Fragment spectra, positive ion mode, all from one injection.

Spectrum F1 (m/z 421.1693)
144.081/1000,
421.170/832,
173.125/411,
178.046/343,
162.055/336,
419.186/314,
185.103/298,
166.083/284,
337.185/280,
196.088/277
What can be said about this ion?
Formula: undetermined. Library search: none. RT 2.0 min.

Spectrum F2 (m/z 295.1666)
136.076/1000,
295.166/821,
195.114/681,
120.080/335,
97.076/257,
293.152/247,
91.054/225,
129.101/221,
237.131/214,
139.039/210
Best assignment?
Ion formula probably C15H23N2O4+. A better scan would help confirm this. RT 2.1 min.

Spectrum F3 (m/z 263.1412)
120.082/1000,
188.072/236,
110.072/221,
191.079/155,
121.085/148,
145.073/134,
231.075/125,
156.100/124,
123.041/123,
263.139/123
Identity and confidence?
Formula: undetermined. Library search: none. RT 2.1 min.

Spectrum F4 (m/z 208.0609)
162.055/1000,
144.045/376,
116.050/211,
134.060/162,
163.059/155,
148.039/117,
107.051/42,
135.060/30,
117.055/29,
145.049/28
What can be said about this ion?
The ion is C10H10NO4+. A better scan would help confirm this. RT 2.2 min.
Peaks:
  134.060 = C8H8NO+ (loss of C2H2O3)
  148.039 = C8H6NO2+ (loss of C2H4O2)
  162.055 = C9H8NO2+ (loss of CH2O2)

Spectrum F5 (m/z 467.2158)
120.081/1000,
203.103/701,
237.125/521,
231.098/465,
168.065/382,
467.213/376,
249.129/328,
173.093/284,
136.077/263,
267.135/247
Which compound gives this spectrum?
Low-mass fragments fit 120.081 C8H10N+. Formula: undetermined. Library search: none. RT 2.2 min.

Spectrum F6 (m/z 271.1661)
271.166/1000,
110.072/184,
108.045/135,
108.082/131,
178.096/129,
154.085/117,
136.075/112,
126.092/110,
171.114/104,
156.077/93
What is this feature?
Ion formula probably C18H23O2+. This spectrum alone may not be enough to confirm it. RT 2.2 min.

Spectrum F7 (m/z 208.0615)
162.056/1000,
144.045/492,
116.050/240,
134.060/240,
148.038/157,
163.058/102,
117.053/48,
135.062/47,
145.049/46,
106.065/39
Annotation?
Ion formula probably C10H10NO4+. A better scan would help confirm this. RT 2.2 min.

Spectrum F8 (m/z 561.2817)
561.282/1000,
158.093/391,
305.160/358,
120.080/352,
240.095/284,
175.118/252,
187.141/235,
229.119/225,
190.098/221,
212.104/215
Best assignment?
Low-mass fragments fit 120.080 C8H10N+. Formula: undetermined. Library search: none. RT 2.3 min.

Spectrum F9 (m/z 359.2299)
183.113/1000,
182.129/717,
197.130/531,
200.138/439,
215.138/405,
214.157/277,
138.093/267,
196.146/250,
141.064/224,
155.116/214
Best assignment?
Ion formula probably C16H31N4O5+. This spectrum alone may not be enough to confirm it. RT 2.3 min.
Peaks:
  141.064 = C6H9N2O2+
  155.116 = C8H15N2O+
  200.138 = C9H18N3O2+
  214.157 = C15H20N+
  215.138 = C10H19N2O3+

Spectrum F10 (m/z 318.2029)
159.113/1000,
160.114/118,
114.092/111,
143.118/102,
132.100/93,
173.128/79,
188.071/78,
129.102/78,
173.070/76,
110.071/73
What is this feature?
Ion formula probably C14H28N3O5+. A better scan would help confirm this. RT 2.4 min.
Peaks:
  110.071 = C5H8N3+
  114.092 = C6H12NO+
  129.102 = C6H13N2O+
  132.100 = C6H14NO2+
  143.118 = C7H15N2O+
  159.113 = C7H15N2O2+
  173.070 = C10H9N2O+
  173.128 = C8H17N2O2+
Candidates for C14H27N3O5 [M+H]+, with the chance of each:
  Ser-Val-Leu, CC(C)CC(NC(=O)C(NC(=O)C(N)CO)C(C)C)C(=O)O: 0.12
  Ser-Val-Ile, CCC(C)C(NC(=O)C(NC(=O)C(N)CO)C(C)C)C(=O)O: 0.10
  CC(C)CC(NC(=O)C(NC(=O)C(O)CN)C(C)C)C(=O)O: 0.03
  none of these: 0.75

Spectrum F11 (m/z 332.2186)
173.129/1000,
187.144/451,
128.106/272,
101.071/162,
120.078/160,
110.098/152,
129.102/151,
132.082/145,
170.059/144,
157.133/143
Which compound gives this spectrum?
Ion C15H30N3O5+, likely [M+H]+ of C15H29N3O5; structure open. A better scan would help confirm this. RT 2.4 min.
Peaks:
  101.071 = C4H9N2O+
  128.106 = C7H14NO+
  129.102 = C6H13N2O+
  157.133 = C8H17N2O+
  170.059 = C11H8NO+
  187.144 = C9H19N2O2+

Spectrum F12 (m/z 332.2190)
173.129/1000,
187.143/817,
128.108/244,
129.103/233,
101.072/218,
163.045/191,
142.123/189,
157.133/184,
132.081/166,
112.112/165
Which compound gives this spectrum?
Ion C15H30N3O5+, likely [M+H]+ of C15H29N3O5; structure open. A better scan would help confirm this. RT 2.4 min.
Peaks:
  101.072 = C4H9N2O+
  112.112 = C7H14N+
  129.103 = C6H13N2O+
  132.081 = C9H10N+
  142.123 = C8H16NO+
  157.133 = C8H17N2O+
  173.129 = C8H17N2O2+
  187.143 = C9H19N2O2+

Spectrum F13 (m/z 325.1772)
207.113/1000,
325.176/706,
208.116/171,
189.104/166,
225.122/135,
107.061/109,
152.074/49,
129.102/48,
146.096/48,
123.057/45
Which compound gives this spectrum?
Ion formula probably C16H25N2O5+. RT 2.4 min.
Peaks:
  107.061 = C6H7N2+
  129.102 = C6H13N2O+
  146.096 = C10H12N+
  207.113 = C11H15N2O2+
  225.122 = C11H17N2O3+
  325.176 = C16H25N2O5+ (precursor)

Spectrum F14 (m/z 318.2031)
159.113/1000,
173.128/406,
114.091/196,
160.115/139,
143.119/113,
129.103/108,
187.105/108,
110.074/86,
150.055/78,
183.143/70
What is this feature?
Ion formula probably C14H28N3O5+. A better scan would help confirm this. RT 2.5 min.

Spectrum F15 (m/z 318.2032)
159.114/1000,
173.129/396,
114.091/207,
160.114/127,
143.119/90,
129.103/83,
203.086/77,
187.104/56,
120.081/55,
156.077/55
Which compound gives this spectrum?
Ion formula probably C14H28N3O5+. A better scan would help confirm this. RT 2.5 min.

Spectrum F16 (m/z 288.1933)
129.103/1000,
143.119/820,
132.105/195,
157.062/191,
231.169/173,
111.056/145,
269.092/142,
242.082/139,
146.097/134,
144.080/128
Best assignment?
Ion formula probably C13H26N3O4+. A better scan would help confirm this. RT 2.5 min.

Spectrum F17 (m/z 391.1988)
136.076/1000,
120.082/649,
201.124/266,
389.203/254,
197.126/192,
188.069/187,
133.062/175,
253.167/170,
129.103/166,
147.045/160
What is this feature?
Low-mass fragments fit 136.076 C8H10NO+, 129.103 C6H13N2O+. Formula: undetermined. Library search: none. RT 2.5 min.

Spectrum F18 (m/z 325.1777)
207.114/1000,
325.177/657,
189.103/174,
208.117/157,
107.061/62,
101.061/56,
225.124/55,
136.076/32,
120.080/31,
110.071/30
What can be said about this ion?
Formula candidates: C13H29N2O5S+ 0.33. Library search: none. RT 2.5 min.

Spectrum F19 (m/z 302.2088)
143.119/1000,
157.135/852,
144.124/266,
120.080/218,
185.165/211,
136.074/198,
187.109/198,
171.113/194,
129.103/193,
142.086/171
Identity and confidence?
Ion formula probably C14H28N3O4+. A better scan would help confirm this. RT 2.6 min.

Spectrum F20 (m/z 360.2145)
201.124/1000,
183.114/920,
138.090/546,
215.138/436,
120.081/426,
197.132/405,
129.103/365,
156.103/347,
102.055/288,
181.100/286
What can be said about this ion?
Ion C16H30N3O6+, likely [M+H]+ of C16H29N3O6; structure open. A better scan would help confirm this. RT 2.6 min.
Peaks:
  102.055 = C4H8NO2+
  120.081 = C8H10N+
  129.103 = C6H13N2O+
  138.090 = C8H12NO+
  181.100 = C14H13+
  197.132 = C15H17+
  201.124 = C9H17N2O3+
  215.138 = C10H19N2O3+

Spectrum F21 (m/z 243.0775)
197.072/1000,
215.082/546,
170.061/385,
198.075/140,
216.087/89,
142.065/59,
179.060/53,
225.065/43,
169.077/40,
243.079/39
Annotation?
Probably not a sample metabolite as such: calcium adduct ion, CaC10H16N2ONa+. RT 2.6 min.

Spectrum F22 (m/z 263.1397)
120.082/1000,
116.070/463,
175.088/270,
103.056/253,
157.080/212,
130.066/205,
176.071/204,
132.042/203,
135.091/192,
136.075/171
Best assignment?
Ion formula probably C11H23N2O3S+. This spectrum alone may not be enough to confirm it. RT 2.6 min.

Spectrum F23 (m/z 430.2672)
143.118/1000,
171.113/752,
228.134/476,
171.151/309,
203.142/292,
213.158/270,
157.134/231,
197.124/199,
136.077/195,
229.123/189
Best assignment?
Low-mass fragments fit 157.134 C8H17N2O+. Formula: undetermined. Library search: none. RT 2.6 min.

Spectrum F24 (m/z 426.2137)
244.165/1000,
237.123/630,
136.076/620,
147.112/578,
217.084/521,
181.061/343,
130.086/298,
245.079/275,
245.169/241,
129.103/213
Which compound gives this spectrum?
Low-mass fragments fit 136.076 C8H10NO+. Formula: undetermined. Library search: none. RT 2.7 min.

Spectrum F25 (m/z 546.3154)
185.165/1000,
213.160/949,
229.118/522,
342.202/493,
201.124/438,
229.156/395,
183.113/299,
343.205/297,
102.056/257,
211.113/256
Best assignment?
Ion C24H44N5O9+, likely [M+H]+ of C24H43N5O9; structure open. A better scan would help confirm this. RT 2.7 min.
Peaks:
  183.113 = C9H15N2O2+
  201.124 = C9H17N2O3+
  213.160 = C11H21N2O2+
  229.118 = C10H17N2O4+
  343.205 = C13H31N2O8+

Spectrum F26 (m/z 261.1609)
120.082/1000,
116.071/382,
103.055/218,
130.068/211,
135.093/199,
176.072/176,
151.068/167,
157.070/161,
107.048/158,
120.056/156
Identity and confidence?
Low-mass fragments fit 116.071 C5H10NO2+, 103.055 C8H7+. Formula: undetermined. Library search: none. RT 2.7 min.

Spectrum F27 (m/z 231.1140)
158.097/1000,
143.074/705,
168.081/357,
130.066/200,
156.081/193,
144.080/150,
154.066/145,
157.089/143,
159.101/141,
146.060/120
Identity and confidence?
The ion is C13H15N2O2+. RT 2.7 min.

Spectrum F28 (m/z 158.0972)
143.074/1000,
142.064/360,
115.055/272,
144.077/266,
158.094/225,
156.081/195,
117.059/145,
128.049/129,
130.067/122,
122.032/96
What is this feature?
Ion formula probably C11H12N+. A better scan would help confirm this. Much of the strong signal is not assigned to this ion. RT 2.7 min.

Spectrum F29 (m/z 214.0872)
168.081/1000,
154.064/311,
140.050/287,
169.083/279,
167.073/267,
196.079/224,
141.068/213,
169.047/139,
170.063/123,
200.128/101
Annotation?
Ion formula probably C13H12NO2+. A better scan would help confirm this. RT 2.8 min.
Peaks:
  140.050 = C10H6N+ (loss of C3H6O2)
  141.068 = C11H9+ (loss of C2H3NO2)
  154.064 = C11H8N+ (loss of C2H4O2)
  168.081 = C12H10N+ (loss of CH2O2)
Candidates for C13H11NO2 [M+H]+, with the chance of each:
  2,3-dihydro-1H-cyclopenta[b]quinoline-9-carboxylic acid, O=C(O)c1c2c(nc3ccccc13)CCC2: 0.14
  none of these: 0.86

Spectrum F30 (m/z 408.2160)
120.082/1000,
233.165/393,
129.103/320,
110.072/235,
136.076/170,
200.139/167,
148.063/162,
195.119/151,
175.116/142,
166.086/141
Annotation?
Low-mass fragments fit 129.103 C6H13N2O+. Formula: undetermined. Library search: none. RT 2.8 min.

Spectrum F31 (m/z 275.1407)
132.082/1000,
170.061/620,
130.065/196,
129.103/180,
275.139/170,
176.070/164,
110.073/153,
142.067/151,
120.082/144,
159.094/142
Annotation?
Low-mass fragments fit 130.065 C9H8N+. Formula: undetermined. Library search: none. RT 2.8 min.

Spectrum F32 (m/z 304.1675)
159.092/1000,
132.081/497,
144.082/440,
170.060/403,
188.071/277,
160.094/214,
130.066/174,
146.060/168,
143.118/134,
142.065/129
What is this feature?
Low-mass fragments fit 143.118 C7H15N2O+, 142.065 C10H8N+, 132.081 C9H10N+. Formula: undetermined. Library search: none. RT 2.8 min.

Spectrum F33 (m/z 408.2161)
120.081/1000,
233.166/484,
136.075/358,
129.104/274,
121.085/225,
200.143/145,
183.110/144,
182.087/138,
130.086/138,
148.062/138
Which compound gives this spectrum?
Low-mass fragments fit 120.081 C8H10N+. Formula: undetermined. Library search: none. RT 2.8 min.

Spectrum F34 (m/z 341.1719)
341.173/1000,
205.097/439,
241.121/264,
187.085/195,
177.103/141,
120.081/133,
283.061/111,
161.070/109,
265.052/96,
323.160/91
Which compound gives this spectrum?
Neutral losses: H2O to 323.160. Low-mass fragments fit 120.081 C8H10N+. Formula: undetermined. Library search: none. RT 2.9 min.

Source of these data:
Sample origin: Homo sapiens
Acquired on: maXis
Study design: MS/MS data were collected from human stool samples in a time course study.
Method: maXis instrument, MS/MS
Material: stool
Title: Human Stool Study from Human Stool
Tags: Human, Time Course, Stool
